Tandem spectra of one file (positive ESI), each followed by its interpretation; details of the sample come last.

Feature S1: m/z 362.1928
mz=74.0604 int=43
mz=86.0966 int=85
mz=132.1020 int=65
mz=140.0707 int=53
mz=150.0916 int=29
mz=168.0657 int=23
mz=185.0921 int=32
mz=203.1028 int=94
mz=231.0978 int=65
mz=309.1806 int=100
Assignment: C15H28N3O7+; most likely C15H27N3O7 as [M+H]+. No structure assigned. Confidence 0.98. Eluted at 1.3 min.
Possible structures for C15H27N3O7 [M+H]+ (probability): Thr-Glu-Leu, CC(C)CC(NC(=O)C(CCC(=O)O)NC(=O)C(N)C(C)O)C(=O)O, p=6%; Thr-Glu-Ile, CCC(C)C(NC(=O)C(CCC(=O)O)NC(=O)C(N)C(C)O)C(=O)O, p=5%; not listed, p=89%
Peak formulas, by exact mass: m/z 74.0604 C3H8NO+; m/z 86.0966 C5H12N+; m/z 132.1020 C6H14NO2+; m/z 140.0707 C7H10NO2+; m/z 150.0916 C9H12NO+; m/z 168.0657 C8H10NO3+; m/z 185.0921 C8H13N2O3+; m/z 203.1028 C8H15N2O4+; m/z 231.0978 C9H15N2O5+

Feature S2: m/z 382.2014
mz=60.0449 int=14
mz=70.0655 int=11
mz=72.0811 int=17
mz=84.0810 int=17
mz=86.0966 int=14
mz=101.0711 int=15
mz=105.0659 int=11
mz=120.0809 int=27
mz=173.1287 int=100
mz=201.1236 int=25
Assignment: By mass alone: 105.0659 C3H9N2O2+, 101.0711 C4H9N2O+, 86.0966 C5H12N+, 84.0810 C5H10N+, 72.0811 C4H10N+, 70.0655 C4H8N+, 60.0449 C2H6NO+. Possible markers: 84.0810 (lysine or pipecolate immonium). Eluted at 1.3 min.

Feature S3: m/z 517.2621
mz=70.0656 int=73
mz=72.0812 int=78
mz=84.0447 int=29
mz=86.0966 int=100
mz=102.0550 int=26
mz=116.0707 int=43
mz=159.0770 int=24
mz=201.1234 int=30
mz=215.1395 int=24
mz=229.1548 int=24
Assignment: Ion formula probably C21H37N6O9+. This ion alone may not settle the call. Confidence 0.84. Eluted at 1.2 min.
Peak formulas, by exact mass: m/z 70.0656 C4H8N+; m/z 72.0812 C4H10N+; m/z 84.0447 C4H6NO+; m/z 86.0966 C5H12N+; m/z 102.0550 C4H8NO2+; m/z 116.0707 C5H10NO2+; m/z 159.0770 C6H11N2O3+; m/z 201.1234 C9H17N2O3+; m/z 215.1395 C10H19N2O3+; m/z 229.1548 C11H21N2O3+

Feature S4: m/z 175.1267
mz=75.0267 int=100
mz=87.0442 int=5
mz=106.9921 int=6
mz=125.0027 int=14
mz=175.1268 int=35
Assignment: C8H19N2S+; most likely C8H18N2S as [M+H]+. No structure assigned. Confidence 0.71. Eluted at 1.2 min.
Possible structures for C8H18N2S [M+H]+ (probability): N-(2-methylsulfanylethyl)piperidin-4-amine, CSCCNC1CCNCC1, p=39%; not listed, p=61%
Peak formulas, by exact mass: m/z 75.0267 C3H7S+; m/z 175.1268 C8H19N2S+ (precursor)

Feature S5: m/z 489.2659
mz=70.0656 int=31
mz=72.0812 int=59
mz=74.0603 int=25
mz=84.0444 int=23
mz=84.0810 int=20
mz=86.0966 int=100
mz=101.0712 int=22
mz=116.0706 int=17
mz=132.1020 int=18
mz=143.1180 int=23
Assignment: Ion formula probably C20H37N6O8+. A better scan would help confirm this. Confidence 0.72. Eluted at 1.2 min.
Peak formulas, by exact mass: m/z 70.0656 C4H8N+; m/z 72.0812 C4H10N+; m/z 74.0603 C3H8NO+; m/z 84.0444 C4H6NO+; m/z 84.0810 C5H10N+; m/z 86.0966 C5H12N+; m/z 101.0712 C4H9N2O+; m/z 116.0706 C5H10NO2+; m/z 132.1020 C6H14NO2+; m/z 143.1180 C7H15N2O+

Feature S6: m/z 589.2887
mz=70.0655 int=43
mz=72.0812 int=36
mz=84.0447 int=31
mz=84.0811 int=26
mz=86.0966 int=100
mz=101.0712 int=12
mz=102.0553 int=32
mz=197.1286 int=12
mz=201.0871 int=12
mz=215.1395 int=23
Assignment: By mass alone: 102.0553 C4H8NO2+, 101.0712 C4H9N2O+, 86.0966 C5H12N+, 84.0811 C5H10N+, 84.0447 C4H6NO+, 72.0812 C4H10N+, 70.0655 C4H8N+. Possible markers: 86.0966 (leucine or isoleucine immonium), 84.0811 (lysine or pipecolate immonium), 84.0447 (glutamate or glutamine fragment). Eluted at 1.2 min.

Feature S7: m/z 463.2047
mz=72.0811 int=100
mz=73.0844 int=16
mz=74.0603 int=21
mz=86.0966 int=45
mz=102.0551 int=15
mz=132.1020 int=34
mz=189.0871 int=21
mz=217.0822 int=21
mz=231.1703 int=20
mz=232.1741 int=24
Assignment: Ion formula probably C18H31N4O10+. This spectrum alone may not be enough to confirm it. Confidence 0.58. Eluted at 1.3 min.
Peak formulas, by exact mass: m/z 72.0811 C4H10N+; m/z 74.0603 C3H8NO+; m/z 86.0966 C5H12N+; m/z 102.0551 C4H8NO2+; m/z 132.1020 C6H14NO2+; m/z 189.0871 C7H13N2O4+; m/z 217.0822 C8H13N2O5+; m/z 231.1703 C11H23N2O3+

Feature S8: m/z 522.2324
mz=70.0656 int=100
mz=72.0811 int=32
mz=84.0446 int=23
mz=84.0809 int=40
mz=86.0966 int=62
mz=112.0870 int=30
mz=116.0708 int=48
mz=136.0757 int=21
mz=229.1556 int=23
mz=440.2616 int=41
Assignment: By mass alone: 116.0708 C5H10NO2+, 86.0966 C5H12N+, 84.0809 C5H10N+, 84.0446 C4H6NO+, 72.0811 C4H10N+, 70.0656 C4H8N+. Possible markers: 86.0966 (leucine or isoleucine immonium), 84.0809 (lysine or pipecolate immonium), 84.0446 (glutamate or glutamine fragment). Eluted at 1.2 min.

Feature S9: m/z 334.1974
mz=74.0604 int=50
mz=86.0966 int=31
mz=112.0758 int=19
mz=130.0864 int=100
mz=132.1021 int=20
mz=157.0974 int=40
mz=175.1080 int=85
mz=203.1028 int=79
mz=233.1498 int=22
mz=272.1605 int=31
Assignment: [M+H]+ of C14H27N3O6; a weak lead is Thr-Thr-Leu, CC(C)CC(NC(=O)C(NC(=O)C(N)C(C)O)C(C)O)C(=O)O or something close to it. Confidence 0.51. Eluted at 1.3 min.
Possible structures for C14H27N3O6 [M+H]+ (probability): Thr-Thr-Leu, CC(C)CC(NC(=O)C(NC(=O)C(N)C(C)O)C(C)O)C(=O)O, p=15%; Thr-Thr-Ile, CCC(C)C(NC(=O)C(NC(=O)C(N)C(C)O)C(C)O)C(=O)O, p=11%; not listed, p=74%
Peak formulas, by exact mass: m/z 74.0604 C3H8NO+; m/z 86.0966 C5H12N+; m/z 112.0758 C6H10NO+; m/z 130.0864 C6H12NO2+; m/z 132.1021 C6H14NO2+; m/z 157.0974 C7H13N2O2+; m/z 175.1080 C7H15N2O3+; m/z 203.1028 C8H15N2O4+; m/z 233.1498 C10H21N2O4+; m/z 272.1605 C12H22N3O4+ (loss of C2H6O2)

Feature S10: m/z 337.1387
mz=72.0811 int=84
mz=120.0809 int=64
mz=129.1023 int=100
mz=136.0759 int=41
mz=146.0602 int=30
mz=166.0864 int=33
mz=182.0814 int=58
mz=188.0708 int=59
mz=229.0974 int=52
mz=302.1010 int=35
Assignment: Neutral losses: H2O + NH3 to 302.1010. Candidate ion formulas, none certain: C16H21N2O6+, score 0.57. The first would be C16H20N2O6 as [M+H]+. Assuming C16H21N2O6+: fragment formulas: 302.1010 C16H16NO5+, 229.0974 C13H13N2O2+, 188.0708 C11H10NO2+, 182.0814 C9H12NO3+, 166.0864 C9H12NO2+, 146.0602 C9H8NO+, 136.0759 C8H10NO+, 129.1023 C6H13N2O+, 72.0811 C4H10N+. Eluted at 1.3 min.

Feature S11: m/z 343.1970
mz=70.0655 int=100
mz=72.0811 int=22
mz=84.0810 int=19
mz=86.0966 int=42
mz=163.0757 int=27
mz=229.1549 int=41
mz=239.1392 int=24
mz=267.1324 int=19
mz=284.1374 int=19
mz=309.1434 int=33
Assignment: [M+H]+ of C15H26N4O5; a weak lead is Asn-Pro-Ile, CCC(C)C(NC(=O)C1CCCN1C(=O)C(N)CC(N)=O)C(=O)O or something close to it. Confidence 0.52. Eluted at 1.3 min.
Possible structures for C15H26N4O5 [M+H]+ (probability): Asn-Pro-Ile, CCC(C)C(NC(=O)C1CCCN1C(=O)C(N)CC(N)=O)C(=O)O, p=14%; Asn-Pro-Leu, CC(C)CC(NC(=O)C1CCCN1C(=O)C(N)CC(N)=O)C(=O)O, p=8%; not listed, p=78%
Peak formulas, by exact mass: m/z 70.0655 C4H8N+; m/z 72.0811 C4H10N+; m/z 84.0810 C5H10N+; m/z 86.0966 C5H12N+; m/z 163.0757 C10H11O2+; m/z 229.1549 C11H21N2O3+; m/z 239.1392 C12H19N2O3+; m/z 284.1374 C13H20N2O5+•

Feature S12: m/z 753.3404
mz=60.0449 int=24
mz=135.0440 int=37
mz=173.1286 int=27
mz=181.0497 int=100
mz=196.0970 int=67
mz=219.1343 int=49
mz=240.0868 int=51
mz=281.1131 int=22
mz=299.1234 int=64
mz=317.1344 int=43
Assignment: By mass alone: 60.0449 C2H6NO+. Eluted at 1.2 min.

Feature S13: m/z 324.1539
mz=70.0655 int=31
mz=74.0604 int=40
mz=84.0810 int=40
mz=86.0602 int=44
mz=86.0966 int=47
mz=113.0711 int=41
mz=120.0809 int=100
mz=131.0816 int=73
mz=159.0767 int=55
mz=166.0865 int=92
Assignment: [M+H]+ of C15H21N3O5; a weak lead is Gly-Thr-Phe, CC(O)C(NC(=O)CN)C(=O)NC(Cc1ccccc1)C(=O)O or something close to it. Confidence 0.62. Eluted at 1.3 min.
Possible structures for C15H21N3O5 [M+H]+ (probability): Gly-Thr-Phe, CC(O)C(NC(=O)CN)C(=O)NC(Cc1ccccc1)C(=O)O, p=62%; Thr-Gly-Phe, CC(O)C(N)C(=O)NCC(=O)NC(Cc1ccccc1)C(=O)O, p=5%; not listed, p=33%
Peak formulas, by exact mass: m/z 70.0655 C4H8N+; m/z 74.0604 C3H8NO+; m/z 84.0810 C5H10N+; m/z 86.0602 C4H8NO+; m/z 86.0966 C5H12N+; m/z 113.0711 C5H9N2O+; m/z 131.0816 C5H11N2O2+; m/z 159.0767 C6H11N2O3+; m/z 166.0865 C9H12NO2+

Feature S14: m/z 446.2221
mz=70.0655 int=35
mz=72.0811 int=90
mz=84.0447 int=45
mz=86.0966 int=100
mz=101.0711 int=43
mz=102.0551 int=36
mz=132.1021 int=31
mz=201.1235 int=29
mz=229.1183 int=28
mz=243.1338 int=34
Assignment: By mass alone: 102.0551 C4H8NO2+, 101.0711 C4H9N2O+, 86.0966 C5H12N+, 84.0447 C4H6NO+, 72.0811 C4H10N+, 70.0655 C4H8N+. Possible markers: 86.0966 (leucine or isoleucine immonium), 84.0447 (glutamate or glutamine fragment), 70.0655 (proline immonium). Eluted at 1.2 min.

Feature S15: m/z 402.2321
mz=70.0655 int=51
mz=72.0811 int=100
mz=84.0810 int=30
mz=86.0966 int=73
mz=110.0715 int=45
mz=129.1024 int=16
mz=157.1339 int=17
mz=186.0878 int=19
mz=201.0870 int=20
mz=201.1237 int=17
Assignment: By mass alone: 86.0966 C5H12N+, 84.0810 C5H10N+, 72.0811 C4H10N+, 70.0655 C4H8N+. Possible markers: 86.0966 (leucine or isoleucine immonium), 84.0810 (lysine or pipecolate immonium), 70.0655 (proline immonium). Eluted at 1.2 min.

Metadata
Organism or sample type: Mus musculus
Mass spectrometer: Q Exactive
Sample metadata: method: C18 UHPLC, Q Exactive, positive mode; material: feces; strain: C57BL/6N
Title: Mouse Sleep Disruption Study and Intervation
